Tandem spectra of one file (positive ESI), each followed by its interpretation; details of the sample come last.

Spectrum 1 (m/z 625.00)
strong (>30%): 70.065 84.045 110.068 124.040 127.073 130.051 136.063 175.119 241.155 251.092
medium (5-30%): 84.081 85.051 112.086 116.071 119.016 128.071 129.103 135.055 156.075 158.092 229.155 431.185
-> Reads as inorganic or metal-containing ion. This scan alone may not settle the call. Elutes at 0.5 min.

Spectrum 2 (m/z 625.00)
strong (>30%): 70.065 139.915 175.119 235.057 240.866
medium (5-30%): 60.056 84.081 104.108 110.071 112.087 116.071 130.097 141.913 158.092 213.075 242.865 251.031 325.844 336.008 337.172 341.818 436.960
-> Reads as inorganic or metal-containing ion. This scan alone may not settle the call. Elutes at 0.4 min.

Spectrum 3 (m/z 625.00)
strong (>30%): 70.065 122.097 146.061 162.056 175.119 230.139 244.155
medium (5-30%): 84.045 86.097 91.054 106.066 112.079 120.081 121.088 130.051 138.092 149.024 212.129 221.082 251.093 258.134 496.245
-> Reads as inorganic or metal-containing ion. This scan alone may not settle the call. Elutes at 0.5 min.

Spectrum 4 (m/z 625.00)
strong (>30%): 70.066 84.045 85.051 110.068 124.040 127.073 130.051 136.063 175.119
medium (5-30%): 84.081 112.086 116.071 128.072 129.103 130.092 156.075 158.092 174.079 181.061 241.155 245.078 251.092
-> Reads as inorganic or metal-containing ion. This scan alone may not settle the call. Elutes at 0.5 min.

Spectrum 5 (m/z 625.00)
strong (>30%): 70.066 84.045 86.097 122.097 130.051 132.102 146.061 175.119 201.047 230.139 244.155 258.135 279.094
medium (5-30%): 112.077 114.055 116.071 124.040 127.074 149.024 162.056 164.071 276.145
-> Reads as inorganic or metal-containing ion. This scan alone may not settle the call. Elutes at 0.5 min.

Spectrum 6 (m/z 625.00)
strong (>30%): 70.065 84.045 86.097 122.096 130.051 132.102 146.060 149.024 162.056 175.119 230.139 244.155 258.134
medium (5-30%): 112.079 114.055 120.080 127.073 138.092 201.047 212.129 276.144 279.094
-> Reads as inorganic or metal-containing ion. This scan alone may not settle the call. Elutes at 0.5 min.

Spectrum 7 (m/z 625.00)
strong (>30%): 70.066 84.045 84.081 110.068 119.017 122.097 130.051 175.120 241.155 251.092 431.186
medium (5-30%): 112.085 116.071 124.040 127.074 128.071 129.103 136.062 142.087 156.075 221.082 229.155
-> Reads as inorganic or metal-containing ion. This scan alone may not settle the call. Elutes at 0.5 min.

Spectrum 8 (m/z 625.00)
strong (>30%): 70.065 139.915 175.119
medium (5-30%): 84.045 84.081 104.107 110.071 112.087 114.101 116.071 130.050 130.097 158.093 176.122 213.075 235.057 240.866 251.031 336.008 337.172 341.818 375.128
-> Reads as inorganic or metal-containing ion. This scan alone may not settle the call. Elutes at 0.4 min.

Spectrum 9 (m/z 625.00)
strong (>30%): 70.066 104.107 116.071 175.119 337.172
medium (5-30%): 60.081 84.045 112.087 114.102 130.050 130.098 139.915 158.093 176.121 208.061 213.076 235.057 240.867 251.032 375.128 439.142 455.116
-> Reads as inorganic or metal-containing ion. This scan alone may not settle the call. Elutes at 0.5 min.

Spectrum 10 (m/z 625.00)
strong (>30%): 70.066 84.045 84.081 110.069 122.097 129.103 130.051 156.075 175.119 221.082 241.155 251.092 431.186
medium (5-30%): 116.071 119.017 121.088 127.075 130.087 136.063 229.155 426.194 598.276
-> Reads as inorganic or metal-containing ion. This scan alone may not settle the call. Elutes at 0.5 min.

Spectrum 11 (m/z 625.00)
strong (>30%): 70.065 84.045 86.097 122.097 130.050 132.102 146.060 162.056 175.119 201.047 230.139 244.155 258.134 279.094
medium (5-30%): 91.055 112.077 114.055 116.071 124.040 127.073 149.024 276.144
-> Reads as inorganic or metal-containing ion. This scan alone may not settle the call. Elutes at 0.5 min.

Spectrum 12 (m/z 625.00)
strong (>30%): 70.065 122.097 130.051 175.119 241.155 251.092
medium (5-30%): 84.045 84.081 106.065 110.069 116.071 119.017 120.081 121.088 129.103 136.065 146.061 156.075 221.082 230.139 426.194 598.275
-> Reads as inorganic or metal-containing ion. This scan alone may not settle the call. Elutes at 0.5 min.

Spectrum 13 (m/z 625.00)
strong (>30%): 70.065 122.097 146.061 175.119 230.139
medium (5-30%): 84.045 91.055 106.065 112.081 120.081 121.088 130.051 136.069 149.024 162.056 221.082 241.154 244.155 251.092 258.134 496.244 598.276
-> Reads as inorganic or metal-containing ion. This scan alone may not settle the call. Elutes at 0.5 min.

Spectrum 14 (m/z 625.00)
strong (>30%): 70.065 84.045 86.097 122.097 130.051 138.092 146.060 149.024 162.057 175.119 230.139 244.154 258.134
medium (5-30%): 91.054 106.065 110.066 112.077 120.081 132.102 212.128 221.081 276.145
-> Reads as inorganic or metal-containing ion. This scan alone may not settle the call. Elutes at 0.5 min.

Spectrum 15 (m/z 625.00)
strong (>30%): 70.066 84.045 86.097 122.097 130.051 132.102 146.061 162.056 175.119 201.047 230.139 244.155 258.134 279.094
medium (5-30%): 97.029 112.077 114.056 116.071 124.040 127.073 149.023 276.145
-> Reads as inorganic or metal-containing ion. This scan alone may not settle the call. Elutes at 0.5 min.

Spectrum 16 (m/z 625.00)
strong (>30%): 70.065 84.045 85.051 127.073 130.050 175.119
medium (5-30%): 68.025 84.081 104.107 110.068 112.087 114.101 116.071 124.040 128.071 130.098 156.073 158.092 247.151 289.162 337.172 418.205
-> Reads as inorganic or metal-containing ion. This scan alone may not settle the call. Elutes at 0.5 min.

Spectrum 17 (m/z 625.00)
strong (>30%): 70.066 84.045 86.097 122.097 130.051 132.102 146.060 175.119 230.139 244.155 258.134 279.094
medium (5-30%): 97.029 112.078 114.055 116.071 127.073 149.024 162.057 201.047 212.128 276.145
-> Reads as inorganic or metal-containing ion. This scan alone may not settle the call. Elutes at 0.5 min.

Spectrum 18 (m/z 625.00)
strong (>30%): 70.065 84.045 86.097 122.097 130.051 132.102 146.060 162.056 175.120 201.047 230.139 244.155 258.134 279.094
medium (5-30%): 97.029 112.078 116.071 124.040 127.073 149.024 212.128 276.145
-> Reads as inorganic or metal-containing ion. This scan alone may not settle the call. Elutes at 0.5 min.

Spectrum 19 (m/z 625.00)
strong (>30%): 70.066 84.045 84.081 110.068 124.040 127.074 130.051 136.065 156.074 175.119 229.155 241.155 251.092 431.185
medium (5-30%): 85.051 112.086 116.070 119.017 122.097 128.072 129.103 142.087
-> Reads as inorganic or metal-containing ion. This scan alone may not settle the call. Elutes at 0.5 min.

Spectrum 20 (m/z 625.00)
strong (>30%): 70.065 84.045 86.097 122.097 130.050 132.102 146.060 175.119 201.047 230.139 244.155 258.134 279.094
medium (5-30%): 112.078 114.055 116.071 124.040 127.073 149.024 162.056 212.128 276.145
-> Reads as inorganic or metal-containing ion. This scan alone may not settle the call. Elutes at 0.5 min.

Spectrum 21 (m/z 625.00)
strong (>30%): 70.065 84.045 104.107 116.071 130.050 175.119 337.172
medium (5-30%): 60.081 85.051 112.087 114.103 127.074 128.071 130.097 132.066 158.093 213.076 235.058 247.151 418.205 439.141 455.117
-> Reads as inorganic or metal-containing ion. This scan alone may not settle the call. Elutes at 0.5 min.

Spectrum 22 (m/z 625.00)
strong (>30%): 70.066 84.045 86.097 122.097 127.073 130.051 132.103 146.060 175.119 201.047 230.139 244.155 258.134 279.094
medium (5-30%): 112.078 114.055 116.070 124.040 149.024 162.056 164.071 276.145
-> Reads as inorganic or metal-containing ion. This scan alone may not settle the call. Elutes at 0.5 min.

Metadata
Source given for the study: cover crops
Method: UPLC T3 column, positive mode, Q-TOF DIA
Setting: hydroponic
Material: root exudate
Project: CoverCrop RootExudates LCMS/MS DIA
